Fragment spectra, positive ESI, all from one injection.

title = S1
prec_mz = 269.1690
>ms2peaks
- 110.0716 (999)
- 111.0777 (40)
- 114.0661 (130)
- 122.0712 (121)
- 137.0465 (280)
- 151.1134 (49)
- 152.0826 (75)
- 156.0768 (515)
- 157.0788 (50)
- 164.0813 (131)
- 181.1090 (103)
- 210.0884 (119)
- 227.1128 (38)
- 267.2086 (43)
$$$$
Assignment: Low-mass fragments fit 114.0661 C4H8N3O+. Formula: undetermined. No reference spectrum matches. RT = 271 s

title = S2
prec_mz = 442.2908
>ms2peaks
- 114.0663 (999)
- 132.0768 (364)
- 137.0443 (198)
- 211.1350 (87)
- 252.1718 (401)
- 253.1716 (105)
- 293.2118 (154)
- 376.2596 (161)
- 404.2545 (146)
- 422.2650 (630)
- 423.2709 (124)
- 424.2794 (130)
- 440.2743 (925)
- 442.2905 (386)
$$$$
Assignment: Precursor loses H2O to 424.2794. Low-mass fragments fit 114.0663 C4H8N3O+. Formula: undetermined. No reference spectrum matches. RT = 288 s

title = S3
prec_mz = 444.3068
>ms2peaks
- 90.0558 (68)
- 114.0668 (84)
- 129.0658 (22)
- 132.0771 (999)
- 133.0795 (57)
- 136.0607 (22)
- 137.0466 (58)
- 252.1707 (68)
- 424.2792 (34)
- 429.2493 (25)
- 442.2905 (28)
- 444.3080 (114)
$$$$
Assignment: Low-mass fragments fit 114.0668 C4H8N3O+. Tentative formulas, best first: C22H42N3O6+ (54% of fragment height). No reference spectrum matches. RT = 290 s

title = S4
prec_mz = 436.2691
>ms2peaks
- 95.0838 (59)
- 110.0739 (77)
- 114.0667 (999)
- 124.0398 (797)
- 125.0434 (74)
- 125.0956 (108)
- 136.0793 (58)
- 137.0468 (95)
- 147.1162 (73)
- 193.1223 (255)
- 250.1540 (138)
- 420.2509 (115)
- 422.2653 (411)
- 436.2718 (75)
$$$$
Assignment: Low-mass fragments fit 124.0398 C6H6NO2+, 114.0667 C4H8N3O+. Formula: undetermined. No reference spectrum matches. RT = 283 s

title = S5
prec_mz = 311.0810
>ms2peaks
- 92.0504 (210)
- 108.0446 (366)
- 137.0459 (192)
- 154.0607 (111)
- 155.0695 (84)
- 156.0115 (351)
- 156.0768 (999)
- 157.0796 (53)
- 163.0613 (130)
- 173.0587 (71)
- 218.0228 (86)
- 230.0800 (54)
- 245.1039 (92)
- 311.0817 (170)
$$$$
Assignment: [M+H]+ of C12H14N4O4S, probably Sulfadimethoxine, COc1cc(NS(=O)(=O)c2ccc(N)cc2)nc(OC)n1. Class: Benzene and substituted derivatives. Confidence 0.77. RT = 264 s.
Possible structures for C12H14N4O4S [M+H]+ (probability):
- Sulfadimethoxine, COc1cc(NS(=O)(=O)c2ccc(N)cc2)nc(OC)n1 (77%)
- sulphamoprine, COc1cc(OC)nc(NS(=O)(=O)c2ccc(N)cc2)n1 (9%)
- Sulfadoxine, COc1ncnc(NS(=O)(=O)c2ccc(N)cc2)c1OC (5%)
- none of these (9%)
Peak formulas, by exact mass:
- 311.0817 = C12H15N4O4S+ (precursor)
- 245.1039 = C12H13N4O2+ loss of H2O2S
- 218.0228 = C6H8N3O4S+ (*S(=O)(=O)Nc1cc(OC)nc(OC)n1)
- 163.0613 = C7H7N4O+
- 156.0768 = C6H10N3O2+ (*Nc1cc(OC)nc(OC)n1)
- 156.0115 = C6H6NO2S+ (*S(=O)(=O)c1ccc(N)cc1)
- 154.0607 = C6H8N3O2+ (*Nc1cc(OC)nc(OC)n1)
- 137.0459 = C5H5N4O+
- 108.0446 = C6H6NO+
- 92.0504 = C6H6N+ (*c1ccc(N)cc1)

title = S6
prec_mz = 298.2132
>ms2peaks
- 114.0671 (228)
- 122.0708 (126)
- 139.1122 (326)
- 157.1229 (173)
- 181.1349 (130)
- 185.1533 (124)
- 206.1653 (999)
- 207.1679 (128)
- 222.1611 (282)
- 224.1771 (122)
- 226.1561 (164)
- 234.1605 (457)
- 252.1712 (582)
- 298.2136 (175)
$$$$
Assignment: Ion C15H28N3O3+, likely [M+H]+ of C15H27N3O3; structure open. Confidence 0.76. RT = 270 s.
Peak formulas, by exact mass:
- 298.2136 = C15H28N3O3+ (precursor)
- 252.1712 = C13H22N3O2+ loss of C2H6O
- 234.1605 = C13H20N3O+ loss of C2H8O2
- 226.1561 = C11H20N3O2+ loss of C4H8O
- 222.1611 = C12H20N3O+ loss of C3H8O2
- 206.1653 = C12H20N3+ loss of C3H8O3
- 185.1533 = C11H21O2+
- 157.1229 = C9H17O2+
- 139.1122 = C9H15O+
- 122.0708 = C6H8N3+
- 114.0671 = C4H8N3O+

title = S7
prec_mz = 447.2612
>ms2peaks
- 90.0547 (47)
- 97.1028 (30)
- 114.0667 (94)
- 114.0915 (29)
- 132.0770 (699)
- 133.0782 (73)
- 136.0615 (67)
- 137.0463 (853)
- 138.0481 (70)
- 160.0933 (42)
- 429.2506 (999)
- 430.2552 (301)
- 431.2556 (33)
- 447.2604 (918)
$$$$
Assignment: Precursor loses H2O to 429.2506. Low-mass fragments fit 137.0463 C5H5N4O+, 136.0615 C5H6N5+, 114.0667 C4H8N3O+. Formula: undetermined. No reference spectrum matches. RT = 294 s

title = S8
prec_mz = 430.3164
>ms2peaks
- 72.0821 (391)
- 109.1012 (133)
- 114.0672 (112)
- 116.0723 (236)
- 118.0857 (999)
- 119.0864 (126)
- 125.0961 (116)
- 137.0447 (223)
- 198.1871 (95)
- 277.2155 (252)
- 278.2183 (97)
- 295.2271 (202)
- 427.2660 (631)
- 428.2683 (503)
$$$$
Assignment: Low-mass fragments fit 125.0961 C8H13O+, 109.1012 C8H13+. Formula: undetermined. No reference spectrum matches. RT = 303 s

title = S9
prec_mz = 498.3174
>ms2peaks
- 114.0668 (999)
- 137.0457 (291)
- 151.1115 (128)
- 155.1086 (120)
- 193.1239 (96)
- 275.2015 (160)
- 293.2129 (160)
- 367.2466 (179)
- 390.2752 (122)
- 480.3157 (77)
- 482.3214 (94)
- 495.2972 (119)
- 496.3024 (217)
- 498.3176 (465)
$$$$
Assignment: Low-mass fragments fit 137.0457 C5H5N4O+, 114.0668 C4H8N3O+. Formula: undetermined. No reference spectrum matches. RT = 289 s

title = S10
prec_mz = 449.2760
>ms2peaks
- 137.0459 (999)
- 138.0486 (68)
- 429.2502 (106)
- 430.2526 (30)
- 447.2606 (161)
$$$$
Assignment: Low-mass fragments fit 137.0459 C5H5N4O+. Tentative formulas, best first: C23H37N4O5+ (77% of fragment height). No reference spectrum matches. RT = 299 s

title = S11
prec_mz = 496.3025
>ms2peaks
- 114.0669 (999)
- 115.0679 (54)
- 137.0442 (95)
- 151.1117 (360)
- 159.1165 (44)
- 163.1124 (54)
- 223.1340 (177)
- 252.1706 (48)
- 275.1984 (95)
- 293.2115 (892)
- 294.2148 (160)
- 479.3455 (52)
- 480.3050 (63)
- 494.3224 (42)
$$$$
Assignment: Low-mass fragments fit 163.1124 C11H15O+, 151.1117 C10H15O+. Formula: undetermined. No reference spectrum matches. RT = 305 s

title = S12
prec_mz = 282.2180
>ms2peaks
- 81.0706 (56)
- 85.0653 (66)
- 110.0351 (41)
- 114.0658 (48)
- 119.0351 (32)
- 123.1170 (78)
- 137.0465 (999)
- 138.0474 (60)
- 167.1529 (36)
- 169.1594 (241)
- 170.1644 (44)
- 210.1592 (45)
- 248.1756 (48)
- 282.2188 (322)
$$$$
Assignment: Ion C15H28N3O2+, likely [M+H]+ of C15H27N3O2; structure open. This scan alone may not settle the call. Confidence 0.76. RT = 305 s.
Peak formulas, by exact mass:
- 282.2188 = C15H28N3O2+ (precursor)
- 248.1756 = C14H22N3O+ loss of CH6O
- 169.1594 = C11H21O+
- 137.0465 = C7H7NO2+•
- 123.1170 = C9H15+
- 114.0658 = C4H8N3O+
- 110.0351 = C4H4N3O+
- 85.0653 = C5H9O+
- 81.0706 = C6H9+

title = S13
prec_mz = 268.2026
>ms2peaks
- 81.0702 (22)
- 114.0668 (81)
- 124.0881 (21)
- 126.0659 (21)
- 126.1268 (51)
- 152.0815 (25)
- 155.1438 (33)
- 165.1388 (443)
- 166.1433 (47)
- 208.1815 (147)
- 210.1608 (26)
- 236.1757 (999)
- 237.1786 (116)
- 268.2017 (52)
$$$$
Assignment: Ion C14H26N3O2+, likely [M+H]+ of C14H25N3O2; structure open. Confidence 0.82. RT = 284 s.
Peak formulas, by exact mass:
- 268.2017 = C14H26N3O2+ (precursor)
- 236.1757 = C13H22N3O+ loss of CH4O
- 208.1815 = C12H22N3+ loss of C2H4O2
- 165.1388 = C10H17N2+
- 114.0668 = C4H8N3O+

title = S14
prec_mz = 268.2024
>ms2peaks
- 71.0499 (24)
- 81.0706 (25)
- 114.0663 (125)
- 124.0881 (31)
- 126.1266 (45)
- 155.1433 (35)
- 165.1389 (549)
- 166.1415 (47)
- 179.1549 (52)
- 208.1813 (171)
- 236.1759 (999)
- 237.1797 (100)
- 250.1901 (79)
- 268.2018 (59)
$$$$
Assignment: Ion C14H26N3O2+, likely [M+H]+ of C14H25N3O2; structure open. Confidence 0.82. RT = 285 s.
Peak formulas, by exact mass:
- 268.2018 = C14H26N3O2+ (precursor)
- 236.1759 = C13H22N3O+ loss of CH4O
- 208.1813 = C12H22N3+ loss of C2H4O2
- 179.1549 = C11H19N2+ loss of C3H7NO2
- 165.1389 = C10H17N2+
- 114.0663 = C4H8N3O+

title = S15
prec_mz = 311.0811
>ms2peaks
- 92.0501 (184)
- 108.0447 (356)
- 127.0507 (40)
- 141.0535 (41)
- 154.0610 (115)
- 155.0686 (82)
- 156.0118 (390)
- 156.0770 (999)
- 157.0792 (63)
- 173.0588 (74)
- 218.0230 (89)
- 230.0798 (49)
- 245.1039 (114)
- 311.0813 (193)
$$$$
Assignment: [M+H]+ of C12H14N4O4S, probably Sulfadimethoxine, COc1cc(NS(=O)(=O)c2ccc(N)cc2)nc(OC)n1. Class: Benzene and substituted derivatives. Confidence 0.79. RT = 262 s.
Possible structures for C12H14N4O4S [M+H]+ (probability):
- Sulfadimethoxine, COc1cc(NS(=O)(=O)c2ccc(N)cc2)nc(OC)n1 (79%)
- sulphamoprine, COc1cc(OC)nc(NS(=O)(=O)c2ccc(N)cc2)n1 (9%)
- Sulfadoxine, COc1ncnc(NS(=O)(=O)c2ccc(N)cc2)c1OC (5%)
- none of these (7%)
Peak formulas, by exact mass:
- 311.0813 = C12H15N4O4S+ (precursor)
- 245.1039 = C12H13N4O2+ loss of H2O2S
- 218.0230 = C6H8N3O4S+ (*S(=O)(=O)Nc1cc(OC)nc(OC)n1)
- 156.0770 = C6H10N3O2+ (*Nc1cc(OC)nc(OC)n1)
- 156.0118 = C6H6NO2S+ (*S(=O)(=O)c1ccc(N)cc1)
- 154.0610 = C6H8N3O2+ (*Nc1cc(OC)nc(OC)n1)
- 127.0507 = C5H7N2O2+
- 108.0447 = C6H6NO+
- 92.0501 = C6H6N+ (*c1ccc(N)cc1)

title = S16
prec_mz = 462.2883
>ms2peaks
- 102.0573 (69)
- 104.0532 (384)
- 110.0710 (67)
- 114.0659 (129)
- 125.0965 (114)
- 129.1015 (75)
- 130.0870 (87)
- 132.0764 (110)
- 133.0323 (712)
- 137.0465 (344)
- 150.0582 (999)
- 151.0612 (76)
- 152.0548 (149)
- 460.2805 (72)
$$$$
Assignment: Low-mass fragments fit 137.0465 C5H5N4O+, 130.0870 C6H12NO2+, 125.0965 C8H13O+, 114.0659 C4H8N3O+, 110.0710 C5H8N3+. Formula: undetermined. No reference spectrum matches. RT = 260 s

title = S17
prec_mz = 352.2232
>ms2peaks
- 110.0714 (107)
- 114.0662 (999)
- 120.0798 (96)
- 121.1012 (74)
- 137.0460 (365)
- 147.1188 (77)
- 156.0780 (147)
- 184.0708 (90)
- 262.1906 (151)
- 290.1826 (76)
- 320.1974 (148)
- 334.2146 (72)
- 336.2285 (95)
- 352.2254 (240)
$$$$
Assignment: Precursor loses CH4O to 320.1974. Low-mass fragments fit 137.0460 C5H5N4O+, 121.1012 C9H13+, 114.0662 C4H8N3O+, 110.0714 C5H8N3+. Formula: undetermined. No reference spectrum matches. RT = 267 s

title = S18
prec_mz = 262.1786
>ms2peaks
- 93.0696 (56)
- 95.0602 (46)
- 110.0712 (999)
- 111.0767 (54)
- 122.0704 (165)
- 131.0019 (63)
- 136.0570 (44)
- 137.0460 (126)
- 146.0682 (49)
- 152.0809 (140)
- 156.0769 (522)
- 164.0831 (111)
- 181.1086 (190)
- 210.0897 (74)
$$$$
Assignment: Low-mass fragments fit 93.0696 C7H9+. Formula: undetermined. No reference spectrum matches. RT = 299 s

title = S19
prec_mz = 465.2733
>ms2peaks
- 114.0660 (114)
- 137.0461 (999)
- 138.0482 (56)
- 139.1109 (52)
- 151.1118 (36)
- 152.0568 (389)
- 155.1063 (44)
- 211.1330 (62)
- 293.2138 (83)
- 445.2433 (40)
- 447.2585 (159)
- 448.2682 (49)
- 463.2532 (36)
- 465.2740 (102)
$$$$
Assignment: Low-mass fragments fit 137.0461 C5H5N4O+, 114.0660 C4H8N3O+. Formula: undetermined. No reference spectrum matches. RT = 296 s

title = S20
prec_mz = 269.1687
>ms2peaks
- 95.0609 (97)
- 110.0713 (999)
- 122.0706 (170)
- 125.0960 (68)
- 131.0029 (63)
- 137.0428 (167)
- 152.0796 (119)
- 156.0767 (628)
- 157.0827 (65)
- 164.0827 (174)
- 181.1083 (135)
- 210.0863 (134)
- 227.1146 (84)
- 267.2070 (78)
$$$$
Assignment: Low-mass fragments fit 125.0960 C8H13O+, 95.0609 C5H7N2+. Formula: undetermined. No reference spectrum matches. RT = 260 s

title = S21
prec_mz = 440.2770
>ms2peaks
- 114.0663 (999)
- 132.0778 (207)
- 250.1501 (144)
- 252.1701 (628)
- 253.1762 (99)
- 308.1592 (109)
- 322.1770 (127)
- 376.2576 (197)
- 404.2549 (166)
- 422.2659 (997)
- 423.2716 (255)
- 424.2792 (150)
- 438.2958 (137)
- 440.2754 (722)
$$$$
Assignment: Precursor loses H2O to 422.2659, 2 H2O to 404.2549. Low-mass fragments fit 114.0663 C4H8N3O+. Formula: undetermined. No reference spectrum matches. RT = 289 s

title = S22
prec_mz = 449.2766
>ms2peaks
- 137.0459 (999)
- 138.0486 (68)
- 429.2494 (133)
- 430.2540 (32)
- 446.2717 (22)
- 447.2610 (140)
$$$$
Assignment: Low-mass fragments fit 137.0459 C5H5N4O+. Tentative formulas, best first: C23H37N4O5+ (73% of fragment height). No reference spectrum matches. RT = 295 s

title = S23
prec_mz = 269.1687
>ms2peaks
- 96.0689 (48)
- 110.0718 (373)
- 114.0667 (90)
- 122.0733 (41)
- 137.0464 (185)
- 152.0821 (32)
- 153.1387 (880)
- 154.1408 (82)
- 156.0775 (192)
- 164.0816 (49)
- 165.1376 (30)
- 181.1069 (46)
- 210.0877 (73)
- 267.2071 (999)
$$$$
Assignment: Low-mass fragments fit 153.1387 C9H17N2+, 114.0667 C4H8N3O+. Formula: undetermined. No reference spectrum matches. RT = 268 s

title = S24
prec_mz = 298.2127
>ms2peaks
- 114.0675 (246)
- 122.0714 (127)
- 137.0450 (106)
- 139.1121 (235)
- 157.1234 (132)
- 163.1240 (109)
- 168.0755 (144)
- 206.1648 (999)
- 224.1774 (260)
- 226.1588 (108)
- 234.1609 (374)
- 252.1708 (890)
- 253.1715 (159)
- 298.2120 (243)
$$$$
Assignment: Ion C15H28N3O3+, likely [M+H]+ of C15H27N3O3; structure open. Confidence 0.76. RT = 265 s.
Peak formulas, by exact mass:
- 298.2120 = C15H28N3O3+ (precursor)
- 252.1708 = C13H22N3O2+ loss of C2H6O
- 234.1609 = C13H20N3O+ loss of C2H8O2
- 206.1648 = C12H20N3+ loss of C3H8O3
- 163.1240 = C10H15N2+
- 157.1234 = C9H17O2+
- 139.1121 = C9H15O+
- 122.0714 = C6H8N3+

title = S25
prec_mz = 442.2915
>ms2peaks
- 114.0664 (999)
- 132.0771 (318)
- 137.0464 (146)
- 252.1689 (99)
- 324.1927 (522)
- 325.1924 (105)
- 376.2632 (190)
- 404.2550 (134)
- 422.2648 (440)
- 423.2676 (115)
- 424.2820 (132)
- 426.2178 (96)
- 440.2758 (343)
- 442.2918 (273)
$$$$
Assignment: Precursor loses H2O to 424.2820. Tentative formulas, best first: C22H40N3O6+ (69% of fragment height). If right, neutral C22H39N3O6, [M+H]+. Assuming C22H40N3O6+: assigned ions: 424.2820 C22H38N3O5+, 325.1924 C20H25N2O2+, 324.1927 C16H26N3O4+, 132.0771 C4H10N3O2+, 114.0664 C4H8N3O+. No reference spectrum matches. RT = 286 s

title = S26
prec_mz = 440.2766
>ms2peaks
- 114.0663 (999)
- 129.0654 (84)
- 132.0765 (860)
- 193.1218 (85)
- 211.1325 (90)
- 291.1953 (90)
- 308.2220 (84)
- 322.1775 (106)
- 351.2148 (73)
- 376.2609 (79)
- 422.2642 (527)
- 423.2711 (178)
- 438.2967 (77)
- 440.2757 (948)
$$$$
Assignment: Tentative formulas, best first: C22H38N3O6+ (74% of fragment height). If right, neutral C22H37N3O6, [M+H]+. Assuming C22H38N3O6+: fragment formulas: 422.2642 C22H36N3O5+, 376.2609 C21H34N3O3+, 322.1775 C16H24N3O4+, 308.2220 C18H30NO3+, 291.1953 C18H27O3+, 211.1325 C12H19O3+, 193.1218 C12H17O2+, 132.0765 C4H10N3O2+, 129.0654 C5H9N2O2+, 114.0663 C4H8N3O+. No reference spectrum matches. RT = 292 s

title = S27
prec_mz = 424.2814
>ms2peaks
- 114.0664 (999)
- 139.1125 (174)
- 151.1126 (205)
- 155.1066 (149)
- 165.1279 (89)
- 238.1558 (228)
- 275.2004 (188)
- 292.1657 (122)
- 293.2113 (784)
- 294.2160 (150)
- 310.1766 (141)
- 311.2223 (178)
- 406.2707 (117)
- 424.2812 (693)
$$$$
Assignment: Precursor loses H2O to 406.2707. Tentative formulas, best first: C22H38N3O5+ (88% of fragment height). If right, neutral C22H37N3O5, [M+H]+. Assuming C22H38N3O5+: fragments: 406.2707 C22H36N3O4+, 311.2223 C18H31O4+, 310.1766 C15H24N3O4+, 293.2113 C18H29O3+, 292.1657 C15H22N3O3+, 275.2004 C18H27O2+, 238.1558 C12H20N3O2+, 165.1279 C11H17O+, 155.1066 C9H15O2+, 151.1126 C10H15O+, 139.1125 C9H15O+, 114.0664 C4H8N3O+. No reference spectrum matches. RT = 292 s

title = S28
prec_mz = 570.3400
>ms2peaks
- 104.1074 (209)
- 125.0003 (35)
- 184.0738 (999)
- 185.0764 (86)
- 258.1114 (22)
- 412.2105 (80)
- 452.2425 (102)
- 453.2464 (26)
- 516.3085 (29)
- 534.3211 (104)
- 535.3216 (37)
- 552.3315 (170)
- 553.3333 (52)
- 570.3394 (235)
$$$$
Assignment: A weak lead: LPC 18:1;O3, C26H52NO10P, [M+H]+. Confidence 0.92. RT = 272 s.
Peak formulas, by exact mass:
- 570.3394 = C26H53NO10P+ (precursor)
- 552.3315 = C26H51NO9P+ loss of H2O
- 534.3211 = C26H49NO8P+ loss of 2 H2O
- 452.2425 = C20H39NO8P+
- 412.2105 = C17H35NO8P+
- 184.0738 = C5H15NO4P+
- 104.1074 = C5H14NO+

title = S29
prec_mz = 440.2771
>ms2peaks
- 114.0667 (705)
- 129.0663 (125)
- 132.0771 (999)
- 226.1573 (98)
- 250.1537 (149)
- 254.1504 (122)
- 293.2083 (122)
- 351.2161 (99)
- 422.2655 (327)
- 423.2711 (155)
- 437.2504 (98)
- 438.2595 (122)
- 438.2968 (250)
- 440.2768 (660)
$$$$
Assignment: Low-mass fragments fit 129.0663 C5H9N2O2+, 114.0667 C4H8N3O+. Tentative formulas, best first: C22H38N3O6+ (70% of fragment height). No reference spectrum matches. RT = 294 s

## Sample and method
Source given for the study: food metagenome
Mass spectrometer: maXis
Extract: ethanol-water (19:1)
Material: Salami_dry_or_hard
Method: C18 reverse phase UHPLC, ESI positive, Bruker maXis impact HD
Setting: solid material, frozen
Study: GFOP - Food - Beverage - Data set 1
